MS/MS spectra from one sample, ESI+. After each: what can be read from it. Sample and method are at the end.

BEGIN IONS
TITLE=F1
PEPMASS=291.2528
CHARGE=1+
57.0706 439 C4H9+
71.0861 355 C5H11+
77.9848 32
85.1017 347 C6H13+
89.0602 999
107.0704 79 C4H11O3+
133.0855 127
151.0962 81 C6H15O4+
217.7588 458
229.9011 34
270.0187 35
END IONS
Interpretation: Tentatively 2-[2-(2-decoxyethoxy)ethoxy]ethanol, CCCCCCCCCCOCCOCCOCCO or a related isomer (C16H34O4, [M+H]+). RT 7.6 min.
Structure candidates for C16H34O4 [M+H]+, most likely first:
  2-[2-(2-decoxyethoxy)ethoxy]ethanol, CCCCCCCCCCOCCOCCOCCO (0.52)
  2-[2-(2-decan-2-yloxyethoxy)ethoxy]ethanol, CCCCCCCCC(C)OCCOCCOCCO (0.04)
  not listed (0.44)

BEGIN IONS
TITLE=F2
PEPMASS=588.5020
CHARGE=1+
57.0704 148 C4H9+
74.0970 999 C4H12N+
80.9632 57 HO3S+
160.9006 48
224.7800 58
224.8023 131
506.9043 55
END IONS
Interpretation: Tentative composition C34H70NO4S+. RT 7.5 min.

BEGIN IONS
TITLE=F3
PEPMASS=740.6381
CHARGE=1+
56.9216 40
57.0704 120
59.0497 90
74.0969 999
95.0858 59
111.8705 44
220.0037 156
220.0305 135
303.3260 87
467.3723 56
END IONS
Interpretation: Ranked ion formulas (unconfirmed): C44H86NO7+ (80% of fragment height). Top candidate: [M+H]+ of C44H85NO7. Under C44H86NO7+: fragments: 467.3723 C28H51O5+, 95.0858 C7H11+, 74.0969 C4H12N+, 59.0497 C3H7O+, 57.0704 C4H9+. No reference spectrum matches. RT 7.7 min.

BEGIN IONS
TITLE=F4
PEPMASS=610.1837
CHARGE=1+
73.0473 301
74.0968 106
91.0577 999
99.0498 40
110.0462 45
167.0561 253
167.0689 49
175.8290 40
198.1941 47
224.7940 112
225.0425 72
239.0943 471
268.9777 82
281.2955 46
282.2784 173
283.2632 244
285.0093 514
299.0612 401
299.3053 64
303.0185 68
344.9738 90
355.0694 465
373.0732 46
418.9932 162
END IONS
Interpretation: Reads as siloxane background ion. RT 7.8 min.

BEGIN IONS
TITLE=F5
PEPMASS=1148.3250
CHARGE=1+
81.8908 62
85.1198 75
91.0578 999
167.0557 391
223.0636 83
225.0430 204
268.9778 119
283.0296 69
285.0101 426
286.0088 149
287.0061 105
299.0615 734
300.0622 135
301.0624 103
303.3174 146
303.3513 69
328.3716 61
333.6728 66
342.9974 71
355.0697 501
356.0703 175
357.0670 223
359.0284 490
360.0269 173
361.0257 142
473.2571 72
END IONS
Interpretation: Reads as siloxane background ion. RT 8.0 min.

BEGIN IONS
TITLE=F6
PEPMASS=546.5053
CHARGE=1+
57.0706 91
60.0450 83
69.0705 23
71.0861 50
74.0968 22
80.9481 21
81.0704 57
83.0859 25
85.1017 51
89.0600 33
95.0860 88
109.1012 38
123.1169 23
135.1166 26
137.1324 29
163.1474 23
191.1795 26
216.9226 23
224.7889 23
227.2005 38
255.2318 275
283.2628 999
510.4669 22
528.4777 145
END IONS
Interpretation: Low-mass fragments fit 95.0860 C7H11+, 85.1017 C6H13+, 81.0704 C6H9+, 60.0450 C2H6NO+, 57.0706 C4H9+. No formula scored well. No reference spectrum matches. RT 7.9 min.

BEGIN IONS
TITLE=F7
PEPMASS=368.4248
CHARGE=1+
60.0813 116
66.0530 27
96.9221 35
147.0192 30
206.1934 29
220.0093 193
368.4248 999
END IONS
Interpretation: Tentative composition C25H54N+. RT 8.0 min.

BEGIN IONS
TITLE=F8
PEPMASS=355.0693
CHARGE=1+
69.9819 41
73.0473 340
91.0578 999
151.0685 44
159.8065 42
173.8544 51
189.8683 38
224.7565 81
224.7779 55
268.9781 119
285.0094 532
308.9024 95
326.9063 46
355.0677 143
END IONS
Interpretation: Reads as siloxane background ion. RT 8.4 min.

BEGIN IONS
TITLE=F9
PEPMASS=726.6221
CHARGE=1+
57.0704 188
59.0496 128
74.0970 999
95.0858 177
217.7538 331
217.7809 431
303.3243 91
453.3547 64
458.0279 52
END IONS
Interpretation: Low-mass fragments fit 95.0858 C7H11+, 74.0970 C4H12N+, 59.0496 C3H7O+, 57.0704 C4H9+. No formula scored well. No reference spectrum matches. RT 7.9 min.

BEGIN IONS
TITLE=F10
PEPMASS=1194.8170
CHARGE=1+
83.0496 136 C5H7O+
107.0494 341 C7H7O+ hydroxybenzyl
147.0803 31
149.0592 165 C9H9O2+
152.0337 27
163.1116 464 C11H15O+
203.1071 32
203.1428 62 C14H19O+
205.1230 127 C13H17O2+
219.1741 999 C15H23O+ (*Cc1cc(C(C)(C)C)c(O)c(C(C)(C)C)c1)
224.7936 59
259.1692 45 C17H23O2+
316.6606 26
415.1744 98 C23H27O7+
471.2354 49
497.9200 27
527.2932 52
563.2266 689
619.2888 332
675.3497 329
711.2747 43
729.2859 95
731.4151 307 C44H59O9+
787.4740 87
823.3967 39
843.5297 65
899.6013 92 C56H83O9+
END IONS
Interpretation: [M+NH4]+ of C73H108O12, probably Antioxidant 1010, CC(C)(C)c1cc(CCC(=O)OCC(COC(=O)CCc2cc(C(C)(C)C)c(O)c(C(C)(C)C)c2)(COC(=O)CCc2cc(C(C)(C)C)c(O)c(C(C)(C)C)c2)COC(=O)CCc2cc(C(C)(C)C)c(O)c(C(C)(C)C)c2)cc(C(C)(C)C)c1O. RT 7.9 min.
Structure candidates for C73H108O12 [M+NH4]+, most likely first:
  Antioxidant 1010, CC(C)(C)c1cc(CCC(=O)OCC(COC(=O)CCc2cc(C(C)(C)C)c(O)c(C(C)(C)C)c2)(COC(=O)CCc2cc(C(C)(C)C)c(O)c(C(C)(C)C)c2)COC(=O)CCc2cc(C(C)(C)C)c(O)c(C(C)(C)C)c2)cc(C(C)(C)C)c1O (0.85)
  not listed (0.15)

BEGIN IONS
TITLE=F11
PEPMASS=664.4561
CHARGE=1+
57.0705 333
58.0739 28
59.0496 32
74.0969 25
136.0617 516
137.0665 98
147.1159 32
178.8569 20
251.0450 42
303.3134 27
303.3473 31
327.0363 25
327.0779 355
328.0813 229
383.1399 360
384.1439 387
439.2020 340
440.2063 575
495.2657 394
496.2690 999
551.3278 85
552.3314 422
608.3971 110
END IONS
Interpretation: Ion formula C42H64O4P+; adduct and structure open. What was isolated is the M+1 isotope of that ion. RT 7.7 min.

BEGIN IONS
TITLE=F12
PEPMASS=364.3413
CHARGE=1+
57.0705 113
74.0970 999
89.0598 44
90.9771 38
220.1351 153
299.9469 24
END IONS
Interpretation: Low-mass fragments fit 74.0970 C4H12N+, 57.0705 C4H9+. No formula scored well. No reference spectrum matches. RT 7.8 min.

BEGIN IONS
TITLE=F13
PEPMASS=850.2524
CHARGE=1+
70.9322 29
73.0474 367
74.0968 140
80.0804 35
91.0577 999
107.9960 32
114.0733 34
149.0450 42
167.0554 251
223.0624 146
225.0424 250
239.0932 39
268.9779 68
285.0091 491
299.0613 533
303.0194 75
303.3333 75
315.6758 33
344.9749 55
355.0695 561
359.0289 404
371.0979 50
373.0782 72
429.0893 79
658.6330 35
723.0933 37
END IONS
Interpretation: Reads as siloxane background ion. RT 7.7 min.

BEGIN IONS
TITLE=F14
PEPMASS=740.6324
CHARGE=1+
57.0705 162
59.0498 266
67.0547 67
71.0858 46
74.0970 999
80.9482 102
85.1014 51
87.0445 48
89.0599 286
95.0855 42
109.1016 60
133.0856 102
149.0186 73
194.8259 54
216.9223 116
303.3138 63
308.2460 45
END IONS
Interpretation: Low-mass fragments fit 109.1016 C8H13+, 89.0599 C4H9O2+, 85.1014 C6H13+, 74.0970 C4H12N+, 67.0547 C5H7+, 59.0498 C3H7O+, 57.0705 C4H9+. No formula scored well. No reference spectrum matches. RT 8.0 min.

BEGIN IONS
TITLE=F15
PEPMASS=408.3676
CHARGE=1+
57.0706 82 C4H9+
74.0970 999
88.0883 56
89.0601 166
97.0019 60
133.0858 92
195.1222 66 C8H19O5+
217.7583 277
217.7849 545
303.3270 151
END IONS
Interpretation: Tentative composition C22H50NO5+. The call may need more than this one scan. RT 7.6 min.

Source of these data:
Acquired on: Q Exactive HF
Method: Q Exactive HF
Run type: blank
Title: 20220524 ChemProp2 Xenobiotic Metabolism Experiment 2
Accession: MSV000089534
